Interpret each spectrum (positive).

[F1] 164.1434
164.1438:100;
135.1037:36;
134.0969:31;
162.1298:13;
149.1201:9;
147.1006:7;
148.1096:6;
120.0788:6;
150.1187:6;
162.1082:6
Ion C11H18N+, likely [M+H]+ of C11H17N; structure open. A better scan would help confirm this. RT = 12.9 min.
Assigned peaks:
120.0788 C8H10N+
134.0969 C9H12N+
164.1438 C11H18N+ precursor

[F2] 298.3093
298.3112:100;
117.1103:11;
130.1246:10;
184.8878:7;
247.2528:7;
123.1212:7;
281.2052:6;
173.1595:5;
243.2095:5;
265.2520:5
Ion formula probably C19H40NO+. A better scan would help confirm this. RT = 13.0 min

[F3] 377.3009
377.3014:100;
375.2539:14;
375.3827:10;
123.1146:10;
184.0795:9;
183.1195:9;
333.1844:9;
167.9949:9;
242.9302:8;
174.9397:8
No confident match or formula. RT = 13.0 min

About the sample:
Source: Streptococcus pneumoniae
Acquired on: maXis
Material: biofilm extract
Data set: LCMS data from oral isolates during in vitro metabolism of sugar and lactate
